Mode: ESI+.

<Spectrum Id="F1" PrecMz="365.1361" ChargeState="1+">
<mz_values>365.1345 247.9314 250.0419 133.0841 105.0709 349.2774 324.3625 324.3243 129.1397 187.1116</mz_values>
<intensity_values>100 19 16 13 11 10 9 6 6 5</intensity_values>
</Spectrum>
Best ion formula, uncertain: C20H22NaO5+. Retention time: 182 s.

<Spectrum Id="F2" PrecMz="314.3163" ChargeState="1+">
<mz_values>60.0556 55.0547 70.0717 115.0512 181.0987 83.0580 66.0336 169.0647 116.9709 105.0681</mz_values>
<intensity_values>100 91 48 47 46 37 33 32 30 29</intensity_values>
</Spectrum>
Low-mass fragments fit 66.0336 C4H4N+, 55.0547 C4H7+. Retention time: 181 s.

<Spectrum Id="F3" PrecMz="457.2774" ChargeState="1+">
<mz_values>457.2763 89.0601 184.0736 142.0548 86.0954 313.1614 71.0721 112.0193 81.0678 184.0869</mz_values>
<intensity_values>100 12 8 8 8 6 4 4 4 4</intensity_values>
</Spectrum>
Low-mass fragments fit 89.0601 C4H9O2+. Retention time: 191 s.

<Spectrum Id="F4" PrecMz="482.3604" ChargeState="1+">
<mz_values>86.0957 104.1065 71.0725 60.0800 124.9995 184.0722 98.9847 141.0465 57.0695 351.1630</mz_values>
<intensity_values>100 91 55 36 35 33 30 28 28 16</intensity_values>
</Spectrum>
Likely formula C24H52NO6P ([M+H]+, ion C24H53NO6P+). Likely class: Glycerophospholipids. Estimated probability 0.80. Retention time: 179 s.
Peak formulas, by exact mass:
  m/z 124.9995 C2H6O4P+
  m/z 104.1065 C5H14NO+
  m/z 98.9847 H4O4P+
  m/z 86.0957 C5H12N+
  m/z 60.0800 C3H10N+
  m/z 57.0695 C4H9+

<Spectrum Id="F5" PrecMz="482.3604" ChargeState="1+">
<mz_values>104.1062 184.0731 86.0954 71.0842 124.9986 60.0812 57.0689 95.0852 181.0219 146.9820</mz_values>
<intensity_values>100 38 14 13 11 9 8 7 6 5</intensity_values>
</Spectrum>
Likely formula C24H52NO6P ([M+H]+, ion C24H53NO6P+). Estimated probability 0.93. Retention time: 183 s.
Peak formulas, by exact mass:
  m/z 104.1062 C5H14NO+
  m/z 95.0852 C7H11+
  m/z 86.0954 C5H12N+
  m/z 60.0812 C3H10N+
  m/z 57.0689 C4H9+

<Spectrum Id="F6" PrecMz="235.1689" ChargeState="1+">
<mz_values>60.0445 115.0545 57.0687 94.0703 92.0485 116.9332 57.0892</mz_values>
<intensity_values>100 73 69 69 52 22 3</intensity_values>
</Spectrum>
Ion formula C15H23O2+; adduct and structure open. This scan alone may not settle the call. Some main peaks are unassigned, so the spectrum may be mixed. Retention time: 180 s.

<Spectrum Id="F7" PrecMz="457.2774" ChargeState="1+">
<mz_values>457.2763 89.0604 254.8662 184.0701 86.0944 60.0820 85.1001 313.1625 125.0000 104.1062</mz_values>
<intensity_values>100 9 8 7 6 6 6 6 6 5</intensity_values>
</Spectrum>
Low-mass fragments fit 104.1062 C5H14NO+, 89.0604 C4H9O2+. Retention time: 186 s.

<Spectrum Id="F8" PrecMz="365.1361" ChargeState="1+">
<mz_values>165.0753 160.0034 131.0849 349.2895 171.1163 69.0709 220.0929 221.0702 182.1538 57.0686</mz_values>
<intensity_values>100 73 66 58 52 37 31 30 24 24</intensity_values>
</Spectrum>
Best ion formula, uncertain: C20H22NaO5+. This scan alone may not settle the call. Retention time: 182 s.

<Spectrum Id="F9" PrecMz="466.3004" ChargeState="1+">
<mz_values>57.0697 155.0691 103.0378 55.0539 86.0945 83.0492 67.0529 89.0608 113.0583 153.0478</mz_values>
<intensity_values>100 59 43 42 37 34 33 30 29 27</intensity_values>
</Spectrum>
Ion formula C22H44NO9+; adduct and structure open. This scan alone may not settle the call. Retention time: 179 s.

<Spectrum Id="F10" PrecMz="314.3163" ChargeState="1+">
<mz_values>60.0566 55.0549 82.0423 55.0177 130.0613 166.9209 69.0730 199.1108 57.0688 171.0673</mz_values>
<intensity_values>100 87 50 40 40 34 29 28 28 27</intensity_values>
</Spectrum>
Low-mass fragments fit 55.0549 C4H7+, 55.0177 C3H3O+. Retention time: 181 s.

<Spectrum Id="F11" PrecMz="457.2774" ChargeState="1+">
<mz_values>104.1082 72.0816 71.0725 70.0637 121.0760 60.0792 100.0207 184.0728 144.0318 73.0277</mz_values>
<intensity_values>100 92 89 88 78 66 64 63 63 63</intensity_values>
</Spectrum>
Low-mass fragments fit 121.0760 C7H9N2+, 73.0277 C3H5O2+, 72.0816 C4H10N+. Retention time: 194 s.

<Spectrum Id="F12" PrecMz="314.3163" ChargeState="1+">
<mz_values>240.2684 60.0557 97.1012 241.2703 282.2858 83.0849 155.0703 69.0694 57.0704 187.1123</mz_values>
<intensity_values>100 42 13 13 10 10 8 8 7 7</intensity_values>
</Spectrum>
Low-mass fragments fit 97.1012 C7H13+, 83.0849 C6H11+, 69.0694 C5H9+, 57.0704 C4H9+. Ranked ion formulas (unconfirmed): C18H40N3O+, score 0.32. Retention time: 181 s.

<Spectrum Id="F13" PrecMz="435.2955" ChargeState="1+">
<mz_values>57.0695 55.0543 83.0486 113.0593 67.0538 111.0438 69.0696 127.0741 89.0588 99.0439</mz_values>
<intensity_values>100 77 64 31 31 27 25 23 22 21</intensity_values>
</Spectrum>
Tentatively Bis[2-(2-butoxyethoxy)ethyl] hexandioate, CCCCOCCOCCOC(=O)CCCCC(=O)OCCOCCOCCCC or a related isomer (C22H42O8, [M+H]+). Estimated probability 0.70. Retention time: 185 s.
Peak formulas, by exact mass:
  m/z 113.0593 C6H9O2+
  m/z 111.0438 C6H7O2+
  m/z 99.0439 C5H7O2+
  m/z 89.0588 C4H9O2+
  m/z 83.0486 C5H7O+
  m/z 69.0696 C5H9+
  m/z 67.0538 C5H7+
  m/z 57.0695 C4H9+
  m/z 55.0543 C4H7+
Ranked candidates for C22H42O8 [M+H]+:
  22% Bis[2-(2-butoxyethoxy)ethyl] hexandioate, CCCCOCCOCCOC(=O)CCCCC(=O)OCCOCCOCCCC
  8% CCCCCCCCCCCC(=O)OCC(O)C1OCC(OCCO)C1OCCO
  70% other

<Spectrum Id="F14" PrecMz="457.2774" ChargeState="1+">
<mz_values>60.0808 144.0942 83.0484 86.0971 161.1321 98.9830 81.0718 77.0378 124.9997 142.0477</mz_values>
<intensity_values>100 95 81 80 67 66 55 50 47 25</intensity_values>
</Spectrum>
Low-mass fragments fit 161.1321 C12H17+, 86.0971 C5H12N+, 77.0378 C6H5+, 60.0808 C3H10N+. Retention time: 190 s.

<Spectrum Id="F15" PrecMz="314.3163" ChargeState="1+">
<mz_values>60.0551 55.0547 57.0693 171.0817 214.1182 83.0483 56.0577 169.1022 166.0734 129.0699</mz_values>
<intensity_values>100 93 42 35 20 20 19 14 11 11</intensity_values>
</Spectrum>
Low-mass fragments fit 57.0693 C4H9+, 55.0547 C4H7+. Ranked ion formulas (unconfirmed): C18H40N3O+, score 0.31. Retention time: 183 s.

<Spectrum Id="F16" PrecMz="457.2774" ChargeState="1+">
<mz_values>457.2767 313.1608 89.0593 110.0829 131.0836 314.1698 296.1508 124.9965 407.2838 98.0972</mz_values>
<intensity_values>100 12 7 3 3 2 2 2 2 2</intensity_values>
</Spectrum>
[M+Na]+ of C22H42O8, probably Bis[2-(2-butoxyethoxy)ethyl] hexandioate, CCCCOCCOCCOC(=O)CCCCC(=O)OCCOCCOCCCC. Estimated probability 0.79. Retention time: 189 s.
Peak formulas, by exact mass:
  m/z 457.2767 precursor
  m/z 313.1608 C14H26NaO6+
  m/z 89.0593 C4H9O2+
Ranked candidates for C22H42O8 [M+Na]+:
  79% Bis[2-(2-butoxyethoxy)ethyl] hexandioate, CCCCOCCOCCOC(=O)CCCCC(=O)OCCOCCOCCCC
  21% other

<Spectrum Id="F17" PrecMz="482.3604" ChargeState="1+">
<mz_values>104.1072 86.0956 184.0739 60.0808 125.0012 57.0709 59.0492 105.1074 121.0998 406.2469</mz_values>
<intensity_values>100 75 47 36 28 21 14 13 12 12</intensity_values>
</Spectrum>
Likely the lipid LPC O-16:0 (C24H52NO6P, [M+H]+). Estimated probability 0.86. Retention time: 182 s.
Peak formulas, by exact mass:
  m/z 104.1072 C5H14NO+
  m/z 86.0956 C5H12N+
  m/z 60.0808 C3H10N+
  m/z 59.0492 C3H7O+

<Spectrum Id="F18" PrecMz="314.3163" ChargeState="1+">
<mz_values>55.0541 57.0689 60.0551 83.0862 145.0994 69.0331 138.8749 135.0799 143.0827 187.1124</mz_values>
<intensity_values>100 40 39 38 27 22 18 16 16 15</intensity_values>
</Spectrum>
Low-mass fragments fit 83.0862 C6H11+, 57.0689 C4H9+, 55.0541 C4H7+. Ranked ion formulas (unconfirmed): C18H40N3O+, score 0.26. Retention time: 183 s.

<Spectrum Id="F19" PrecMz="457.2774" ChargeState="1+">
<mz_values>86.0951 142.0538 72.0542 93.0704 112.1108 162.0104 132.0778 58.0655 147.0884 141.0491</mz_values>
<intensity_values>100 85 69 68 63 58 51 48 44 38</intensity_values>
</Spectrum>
Low-mass fragments fit 93.0704 C7H9+, 58.0655 C3H8N+. Retention time: 191 s.

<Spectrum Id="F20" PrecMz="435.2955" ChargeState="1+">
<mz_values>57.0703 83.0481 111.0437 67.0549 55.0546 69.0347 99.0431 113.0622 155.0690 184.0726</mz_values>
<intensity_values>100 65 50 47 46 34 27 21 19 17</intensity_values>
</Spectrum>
[M+H]+ of C22H42O8; best candidate, uncertain: Bis[2-(2-butoxyethoxy)ethyl] hexandioate, CCCCOCCOCCOC(=O)CCCCC(=O)OCCOCCOCCCC. Estimated probability 0.56. Retention time: 194 s.
Peak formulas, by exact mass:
  m/z 111.0437 C6H7O2+
  m/z 99.0431 C5H7O2+
  m/z 83.0481 C5H7O+
  m/z 67.0549 C5H7+
  m/z 57.0703 C4H9+
  m/z 55.0546 C4H7+
Ranked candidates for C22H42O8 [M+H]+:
  56% Bis[2-(2-butoxyethoxy)ethyl] hexandioate, CCCCOCCOCCOC(=O)CCCCC(=O)OCCOCCOCCCC
  23% CCCCCCCCCCCC(=O)OCC(O)C1OCC(OCCO)C1OCCO
  4% bis[2-(2-butan-2-yloxyethoxy)ethyl] hexanedioate, CCC(C)OCCOCCOC(=O)CCCCC(=O)OCCOCCOC(C)CC
  17% other

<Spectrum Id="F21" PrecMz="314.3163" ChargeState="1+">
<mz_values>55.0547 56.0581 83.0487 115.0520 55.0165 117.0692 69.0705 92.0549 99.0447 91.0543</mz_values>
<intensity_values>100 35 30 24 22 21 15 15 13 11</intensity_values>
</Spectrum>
Low-mass fragments fit 99.0447 C5H7O2+, 91.0543 C7H7+, 69.0705 C5H9+, 55.0547 C4H7+. Retention time: 184 s.

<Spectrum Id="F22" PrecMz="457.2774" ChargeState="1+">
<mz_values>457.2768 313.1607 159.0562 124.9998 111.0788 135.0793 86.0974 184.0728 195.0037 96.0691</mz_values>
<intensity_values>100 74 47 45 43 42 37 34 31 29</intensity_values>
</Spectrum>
Unassigned. Retention time: 194 s.

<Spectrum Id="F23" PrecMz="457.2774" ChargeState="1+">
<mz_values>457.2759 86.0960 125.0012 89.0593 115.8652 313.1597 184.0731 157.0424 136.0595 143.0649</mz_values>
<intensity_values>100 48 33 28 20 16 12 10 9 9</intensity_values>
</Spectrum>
Low-mass fragments fit 89.0593 C4H9O2+, 86.0960 C5H12N+. Retention time: 193 s.

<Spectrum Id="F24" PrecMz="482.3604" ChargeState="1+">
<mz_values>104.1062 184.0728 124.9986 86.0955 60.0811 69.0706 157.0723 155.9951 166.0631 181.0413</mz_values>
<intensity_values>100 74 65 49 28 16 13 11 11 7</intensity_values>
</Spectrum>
Likely the lipid LPC O-16:0 (C24H52NO6P, [M+H]+). Estimated probability 0.87. Retention time: 180 s.
Peak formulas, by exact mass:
  m/z 166.0631 C5H13NO3P+
  m/z 104.1062 C5H14NO+
  m/z 86.0955 C5H12N+
  m/z 69.0706 C5H9+
  m/z 60.0811 C3H10N+

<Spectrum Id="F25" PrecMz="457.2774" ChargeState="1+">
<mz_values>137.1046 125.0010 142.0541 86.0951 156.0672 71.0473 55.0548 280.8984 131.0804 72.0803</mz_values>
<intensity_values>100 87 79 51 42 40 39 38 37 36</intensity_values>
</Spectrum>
Low-mass fragments fit 72.0803 C4H10N+, 55.0548 C4H7+. Retention time: 193 s.

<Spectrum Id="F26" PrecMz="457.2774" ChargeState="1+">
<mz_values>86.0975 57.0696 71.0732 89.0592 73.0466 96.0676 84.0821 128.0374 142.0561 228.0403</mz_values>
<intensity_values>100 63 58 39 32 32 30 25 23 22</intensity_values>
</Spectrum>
Low-mass fragments fit 89.0592 C4H9O2+, 57.0696 C4H9+. Retention time: 189 s.

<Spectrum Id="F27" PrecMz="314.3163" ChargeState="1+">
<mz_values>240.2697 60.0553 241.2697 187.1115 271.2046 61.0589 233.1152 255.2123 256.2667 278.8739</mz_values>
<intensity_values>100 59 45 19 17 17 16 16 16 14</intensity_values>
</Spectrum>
Best ion formula, uncertain: C18H40N3O+. Retention time: 180 s.

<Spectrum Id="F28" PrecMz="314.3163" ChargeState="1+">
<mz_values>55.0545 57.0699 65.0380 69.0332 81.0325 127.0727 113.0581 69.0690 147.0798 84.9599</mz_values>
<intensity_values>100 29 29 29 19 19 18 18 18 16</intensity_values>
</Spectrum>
Low-mass fragments fit 69.0690 C5H9+, 65.0380 C5H5+, 57.0699 C4H9+, 55.0545 C4H7+. Ranked ion formulas (unconfirmed): C18H40N3O+, score 0.31. Retention time: 184 s.

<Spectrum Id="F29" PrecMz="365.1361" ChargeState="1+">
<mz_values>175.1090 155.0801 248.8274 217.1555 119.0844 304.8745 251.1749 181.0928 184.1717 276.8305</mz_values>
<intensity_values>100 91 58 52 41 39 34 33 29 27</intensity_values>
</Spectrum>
Best ion formula, uncertain: C20H22NaO5+. This scan alone may not settle the call. Some main peaks are unassigned, so the spectrum may be mixed. Retention time: 182 s.

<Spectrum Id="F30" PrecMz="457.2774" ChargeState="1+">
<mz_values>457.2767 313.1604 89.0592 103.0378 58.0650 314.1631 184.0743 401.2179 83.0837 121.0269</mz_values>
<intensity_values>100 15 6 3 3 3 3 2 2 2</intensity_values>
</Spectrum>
[M+Na]+ of C22H42O8, probably Bis[2-(2-butoxyethoxy)ethyl] hexandioate, CCCCOCCOCCOC(=O)CCCCC(=O)OCCOCCOCCCC. This scan alone may not settle the call. Estimated probability 0.76. Retention time: 187 s.
Peak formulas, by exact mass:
  m/z 457.2767 precursor
  m/z 313.1604 C14H26NaO6+
  m/z 121.0269 C5H6NaO2+
  m/z 89.0592 C4H9O2+
Ranked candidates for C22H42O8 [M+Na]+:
  76% Bis[2-(2-butoxyethoxy)ethyl] hexandioate, CCCCOCCOCCOC(=O)CCCCC(=O)OCCOCCOCCCC
  24% other

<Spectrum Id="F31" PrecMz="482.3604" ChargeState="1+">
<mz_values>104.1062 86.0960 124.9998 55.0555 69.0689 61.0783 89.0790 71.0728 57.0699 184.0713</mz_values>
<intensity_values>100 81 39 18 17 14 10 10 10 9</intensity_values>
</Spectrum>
Likely formula C24H52NO6P ([M+H]+, ion C24H53NO6P+). Likely class: Glycerophospholipids. Estimated probability 0.78. Retention time: 182 s.
Peak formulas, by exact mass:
  m/z 124.9998 C2H6O4P+
  m/z 104.1062 C5H14NO+
  m/z 86.0960 C5H12N+
  m/z 69.0689 C5H9+
  m/z 57.0699 C4H9+

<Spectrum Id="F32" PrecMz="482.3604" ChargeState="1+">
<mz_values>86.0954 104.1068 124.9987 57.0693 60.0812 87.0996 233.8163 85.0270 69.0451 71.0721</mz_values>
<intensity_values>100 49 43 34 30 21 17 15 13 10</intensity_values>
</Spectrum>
Likely the lipid LPC O-16:0 (C24H52NO6P, [M+H]+). This scan alone may not settle the call. Estimated probability 0.78. Retention time: 183 s.
Peak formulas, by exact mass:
  m/z 104.1068 C5H14NO+
  m/z 86.0954 C5H12N+
  m/z 60.0812 C3H10N+
  m/z 57.0693 C4H9+

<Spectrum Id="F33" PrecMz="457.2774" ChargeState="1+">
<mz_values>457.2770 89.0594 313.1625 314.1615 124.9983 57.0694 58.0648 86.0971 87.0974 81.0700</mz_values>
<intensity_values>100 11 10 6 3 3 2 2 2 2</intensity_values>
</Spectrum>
Low-mass fragments fit 89.0594 C4H9O2+, 86.0971 C5H12N+, 81.0700 C6H9+, 58.0648 C3H8N+, 57.0694 C4H9+. Retention time: 190 s.

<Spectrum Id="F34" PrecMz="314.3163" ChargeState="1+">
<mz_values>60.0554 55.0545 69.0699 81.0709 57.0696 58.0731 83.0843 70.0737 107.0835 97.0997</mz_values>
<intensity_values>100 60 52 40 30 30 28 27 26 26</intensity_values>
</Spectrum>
Low-mass fragments fit 69.0699 C5H9+, 57.0696 C4H9+, 55.0545 C4H7+. Ranked ion formulas (unconfirmed): C18H40N3O+, score 0.09. Retention time: 180 s.

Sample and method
Organism: Tunicata
Acquired on: 6545 Q-TOF LC/MS
Preparation in this study: Tunicate extracts, some SPE fractions, analysed on an Agilent 6545 Q-TOF LC/MS.
Study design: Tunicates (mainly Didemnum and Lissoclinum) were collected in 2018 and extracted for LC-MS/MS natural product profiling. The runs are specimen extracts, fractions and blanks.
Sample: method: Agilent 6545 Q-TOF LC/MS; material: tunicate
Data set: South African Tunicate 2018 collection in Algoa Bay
